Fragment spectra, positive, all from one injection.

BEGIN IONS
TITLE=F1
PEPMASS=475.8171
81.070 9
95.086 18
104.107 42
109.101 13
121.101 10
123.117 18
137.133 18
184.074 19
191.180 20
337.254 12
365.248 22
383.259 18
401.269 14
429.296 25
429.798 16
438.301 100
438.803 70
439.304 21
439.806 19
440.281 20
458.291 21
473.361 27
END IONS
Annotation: Fragments with one fitting formula: 137.133 C10H17+, 123.117 C9H15+, 121.101 C9H13+, 109.101 C8H13+, 104.107 C5H14NO+, 95.086 C7H11+, 81.070 C6H9+. Retention 8.9 min.

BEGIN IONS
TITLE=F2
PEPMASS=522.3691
95.085 6 C7H11+
109.076 5 C6H9N2+
174.103 8 C10H12N3+
188.118 10 C11H14N3+
191.180 6
200.118 18 C12H14N3+
202.134 18 C12H16N3+
214.134 7 C13H16N3+
240.149 7 C15H18N3+
444.338 24
445.340 8
472.254 5
474.268 6
474.311 40 C30H40N3O2+ (loss of C2H8O)
475.316 11
490.263 12
492.322 5 C30H42N3O3+ (loss of C2H6)
504.358 100 C32H46N3O2+ (loss of H2O)
505.361 32
506.338 7 C31H44N3O3+ (loss of CH4)
506.364 6
520.800 17
END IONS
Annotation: C32H48N3O3+; most likely C32H47N3O3 as [M+H]+. No structure assigned. Retention 9.0 min.

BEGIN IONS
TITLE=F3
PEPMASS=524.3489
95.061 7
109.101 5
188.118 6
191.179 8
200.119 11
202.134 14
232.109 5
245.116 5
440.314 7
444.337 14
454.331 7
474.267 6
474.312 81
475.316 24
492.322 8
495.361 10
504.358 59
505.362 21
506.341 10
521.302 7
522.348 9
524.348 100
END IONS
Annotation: Precursor loses CH4O to 492.322. Fragments with one fitting formula: 109.101 C8H13+, 95.061 C5H7N2+. Retention 9.0 min.

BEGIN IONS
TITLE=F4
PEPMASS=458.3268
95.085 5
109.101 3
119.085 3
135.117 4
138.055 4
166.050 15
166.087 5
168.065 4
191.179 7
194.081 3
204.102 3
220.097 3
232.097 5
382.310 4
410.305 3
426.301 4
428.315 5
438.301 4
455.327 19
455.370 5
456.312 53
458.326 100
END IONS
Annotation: Fragments with one fitting formula: 168.065 C8H10NO3+, 138.055 C7H8NO2+, 135.117 C10H15+, 119.085 C9H11+, 109.101 C8H13+, 95.085 C7H11+. Retention 9.0 min.

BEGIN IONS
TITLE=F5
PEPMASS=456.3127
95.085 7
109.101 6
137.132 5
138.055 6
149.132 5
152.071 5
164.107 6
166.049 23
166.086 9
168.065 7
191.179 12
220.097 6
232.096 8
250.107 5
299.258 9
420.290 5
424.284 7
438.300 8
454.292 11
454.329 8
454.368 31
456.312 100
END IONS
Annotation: Precursor loses 2 H2O to 420.290. Fragments with one fitting formula: 168.065 C8H10NO3+, 164.107 C10H14NO+, 152.071 C8H10NO2+, 149.132 C11H17+, 138.055 C7H8NO2+, 137.132 C10H17+, 109.101 C8H13+, 95.085 C7H11+. Retention 9.0 min.

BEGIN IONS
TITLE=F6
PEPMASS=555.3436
152.070 3
166.086 3
178.086 4
180.102 3
191.179 2
192.102 3
216.102 2
420.289 4
422.305 28 C28H40NO2+
423.308 9
436.321 2
440.316 23 C28H42NO3+
441.319 7
472.251 5
480.310 5 C30H42NO4+ (loss of C2H5NO2)
482.326 100 C30H44NO4+ (loss of C2H3NO2)
483.329 32
484.331 5
513.332 2
555.342 12 C32H47N2O6+ precursor
END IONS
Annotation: Tentative composition C32H47N2O6+. Retention 9.1 min.

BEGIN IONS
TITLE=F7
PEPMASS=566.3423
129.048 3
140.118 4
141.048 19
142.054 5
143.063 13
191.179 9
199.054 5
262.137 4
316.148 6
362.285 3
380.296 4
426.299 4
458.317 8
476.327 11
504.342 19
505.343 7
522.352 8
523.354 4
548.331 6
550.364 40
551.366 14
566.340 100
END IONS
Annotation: Precursor loses H2O to 548.331, CO2 to 522.352. Fragments with one fitting formula: 140.118 C7H14N3+. Retention 9.1 min.

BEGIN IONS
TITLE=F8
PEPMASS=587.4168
70.065 13 C4H8N+
112.087 24 C5H10N3+
114.102 4 C5H12N3+
191.181 3
366.278 4 C25H36NO+
418.311 4
435.340 6
440.316 34 C28H42NO3+
441.319 10
460.332 4 C30H42N3O+
470.326 36 C29H44NO4+
471.329 12
477.358 11
478.360 4
495.366 4
527.396 4 C31H51N4O3+ (loss of C2H4O2)
537.380 26 C32H49N4O3+ (loss of CH6O2)
538.383 8
569.406 7 C33H53N4O4+ (loss of H2O)
584.413 13
585.411 5
587.416 100
END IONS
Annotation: C33H55N4O5+; most likely C33H54N4O5 as [M+H]+. No structure assigned. Retention 9.1 min.

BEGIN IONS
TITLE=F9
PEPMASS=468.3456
86.097 16 C5H12N+
95.086 3
104.107 86 C5H14NO+
105.111 5
109.102 3
125.000 22 C2H6O4P+
152.071 5 C8H10NO2+
166.063 6 C5H13NO3P+
166.086 12 C9H12NO2+
178.086 7 C10H12NO2+
180.102 7 C10H14NO2+
184.073 43 C5H15NO4P+
185.077 3
191.180 7
192.102 3
212.092 14
234.113 7
422.306 4
426.300 31
427.303 5
440.316 8
468.345 100 C23H51NO6P+ precursor
END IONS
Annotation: Probably LPC O-15:0, C23H50NO6P, as [M+H]+. Retention 9.2 min.

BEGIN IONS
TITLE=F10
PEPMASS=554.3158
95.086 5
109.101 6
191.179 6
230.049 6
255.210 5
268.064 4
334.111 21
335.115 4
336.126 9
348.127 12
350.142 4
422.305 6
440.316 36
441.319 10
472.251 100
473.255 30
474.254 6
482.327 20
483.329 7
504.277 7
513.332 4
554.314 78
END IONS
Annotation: Fragments with one fitting formula: 109.101 C8H13+, 95.086 C7H11+. Retention 9.3 min.

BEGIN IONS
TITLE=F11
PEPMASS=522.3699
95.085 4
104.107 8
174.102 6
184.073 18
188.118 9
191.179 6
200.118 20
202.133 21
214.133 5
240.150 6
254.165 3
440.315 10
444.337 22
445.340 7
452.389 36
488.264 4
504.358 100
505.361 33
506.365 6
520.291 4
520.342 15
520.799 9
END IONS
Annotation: Precursor loses H2O to 504.358. Fragments with one fitting formula: 104.107 C5H14NO+. Retention 9.3 min.

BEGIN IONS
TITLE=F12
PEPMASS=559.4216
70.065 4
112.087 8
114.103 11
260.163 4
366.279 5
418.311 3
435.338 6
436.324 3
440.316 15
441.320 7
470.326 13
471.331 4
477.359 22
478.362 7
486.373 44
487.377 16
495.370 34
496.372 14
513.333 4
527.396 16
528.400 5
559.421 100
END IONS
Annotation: Tentative formulas, best first: C32H55N4O4+, score 0.13. Precursor loses CH4O to 527.396. Fragments with one fitting formula: 70.065 C4H8N+. Retention 9.4 min.

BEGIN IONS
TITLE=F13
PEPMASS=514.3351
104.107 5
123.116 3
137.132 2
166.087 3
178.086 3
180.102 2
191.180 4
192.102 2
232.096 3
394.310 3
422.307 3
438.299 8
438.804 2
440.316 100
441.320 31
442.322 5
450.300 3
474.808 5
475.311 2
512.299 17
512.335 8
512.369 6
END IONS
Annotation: Tentative formulas, best first: C31H48NO3S+, score 0.10. Retention 9.4 min.

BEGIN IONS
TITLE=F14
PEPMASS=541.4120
70.065 12 C4H8N+
95.086 12 C7H11+
109.101 7 C8H13+
112.087 9 C5H10N3+
114.102 48 C5H12N3+
123.116 7 C9H15+
137.133 8 C10H17+
184.073 11 C10H8N4+•
191.179 9
233.175 11 C13H21N4+
404.332 7 C29H42N+
440.317 16 C28H42NO3+
446.352 10 C30H44N3+ (loss of C2H9NO3)
456.311 25
463.379 100 C30H47N4+ (loss of C2H6O3)
464.383 30
488.247 52
489.250 25
490.251 9
523.401 62 C32H51N4O2+ (loss of H2O)
524.405 20
541.410 85 C32H53N4O3+ precursor
END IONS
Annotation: C32H53N4O3+; most likely C32H52N4O3 as [M+H]+. No structure assigned. Retention 9.5 min.

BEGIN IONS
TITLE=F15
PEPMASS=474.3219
95.086 4
109.101 3
123.117 2
135.117 2
136.076 6 C8H10NO+
137.132 3
166.050 2
182.081 8 C9H12NO3+
191.180 10
261.221 5 C18H29O+
368.295 8 C25H38NO+
396.290 36 C26H38NO2+ (loss of C2H6O3)
397.293 11
424.285 2
426.301 3
442.295 100 C27H40NO4+ (loss of CH4O)
443.298 29
444.302 5
471.329 2
472.305 4
474.321 24 C28H44NO5+ precursor
END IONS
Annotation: C28H44NO5+; most likely C28H43NO5 as [M+H]+. No structure assigned. Retention 9.5 min.

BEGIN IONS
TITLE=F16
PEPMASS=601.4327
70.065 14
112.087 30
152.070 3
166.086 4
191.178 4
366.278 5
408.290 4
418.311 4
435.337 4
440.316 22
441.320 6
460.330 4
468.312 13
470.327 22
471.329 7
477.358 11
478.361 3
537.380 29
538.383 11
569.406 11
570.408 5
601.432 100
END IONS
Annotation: Precursor loses CH4O to 569.406. Fragments with one fitting formula: 70.065 C4H8N+. Retention 9.6 min.

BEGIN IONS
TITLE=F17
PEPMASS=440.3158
95.086 11 C7H11+
109.101 9 C8H13+
137.133 8 C10H17+
152.034 13 C7H6NO3+
168.088 9
191.180 16
194.081 10 C10H12NO3+
232.170 9 C15H22NO+
394.274 9 C26H36NO2+ (loss of C2H6O)
438.300 21
438.373 36
440.316 100 C28H42NO3+ precursor
END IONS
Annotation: C28H42NO3+; most likely C28H41NO3 as [M+H]+. No structure assigned. Retention 9.7 min.
Structure candidates for C28H41NO3 [M+H]+, most likely first: 6% CCC(C)CN1Cc2c(cc(O)c3c2OC2(C3)C(C)CCC3C(C)(C)CCCC32C)C1=O (in silico) | 5% CC(C)CCN1Cc2c(cc(O)c3c2OC2(C3)C(C)CCC3C(C)(C)CCCC32C)C1=O (in silico) | 89% other

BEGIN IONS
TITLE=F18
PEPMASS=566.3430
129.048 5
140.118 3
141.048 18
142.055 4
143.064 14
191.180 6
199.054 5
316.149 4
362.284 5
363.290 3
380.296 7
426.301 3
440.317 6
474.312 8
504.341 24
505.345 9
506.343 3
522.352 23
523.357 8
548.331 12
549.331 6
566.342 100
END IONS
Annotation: Precursor loses H2O to 548.331, CO2 to 522.352. Retention 9.7 min.

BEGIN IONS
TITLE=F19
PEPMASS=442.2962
95.085 2 C7H11+
109.101 2 C8H13+
119.085 1 C9H11+
121.101 1 C9H13+
135.116 2 C10H15+
137.132 1 C10H17+
138.055 1 C7H8NO2+
149.132 1 C11H17+
152.034 5 C7H6NO3+
152.071 2 C8H10NO2+
154.049 1 C7H8NO3+
190.086 1 C11H12NO2+
191.180 3
194.081 3 C10H12NO3+
208.096 1 C11H14NO3+
218.081 2 C12H12NO3+
426.301 1
440.282 3
440.315 10
442.295 100 C27H40NO4+ precursor
END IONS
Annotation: Tentative composition C27H40NO4+. Possibly formed in the source. Retention 9.7 min.

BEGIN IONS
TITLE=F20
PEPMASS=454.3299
76.076 6 C3H10NO+
166.050 9 C8H8NO3+
191.179 4
232.096 4 C13H14NO3+
436.318 4 C29H42NO2+ (loss of H2O)
438.301 4 C28H40NO3+ (loss of CH4)
454.329 100 C29H44NO3+ precursor
END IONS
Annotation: Tentative composition C29H44NO3+. A better scan would help confirm this. Retention 9.7 min.

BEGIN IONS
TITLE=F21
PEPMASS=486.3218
81.070 5 C6H9+
95.086 7 C7H11+
109.101 8 C8H13+
121.101 4 C9H13+
123.117 7 C9H15+
136.040 4 C7H6NO2+
137.133 6 C10H17+
191.179 6
302.138 7 C17H20NO4+
304.155 5 C17H22NO4+
313.274 5 C19H37O3+
316.154 7 C18H22NO4+
344.186 5 C20H26NO4+
358.202 5 C21H28NO4+
365.247 6 C25H33O2+
394.274 16 C26H36NO2+ (loss of C3H8O3)
440.280 100 C27H38NO4+ (loss of C2H6O)
441.284 17
458.291 5 C27H40NO5+ (loss of C2H4)
472.306 23 C28H42NO5+ (loss of CH2)
473.310 6
486.322 15 C29H44NO5+ precursor
END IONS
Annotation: C29H44NO5+; most likely C29H43NO5 as [M+H]+. No structure assigned. Retention 9.8 min.

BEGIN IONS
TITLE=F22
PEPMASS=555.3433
152.070 3
166.086 3
178.086 3
180.102 3
192.102 3
216.101 3
420.290 4
422.305 29 C28H40NO2+
423.309 9
436.321 3
480.311 4 C30H42NO4+ (loss of C2H5NO2)
482.326 100 C30H44NO4+ (loss of C2H3NO2)
483.330 33
484.333 5
555.343 11 C32H47N2O6+ precursor
END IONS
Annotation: Tentative composition C32H47N2O6+. Retention 9.9 min.

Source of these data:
Organism: Hyrtios (sponge)
Material: frozen sponge tissue
Setting: Solomon Islands
Extract: dichloromethane-methanol (1:1)
Method: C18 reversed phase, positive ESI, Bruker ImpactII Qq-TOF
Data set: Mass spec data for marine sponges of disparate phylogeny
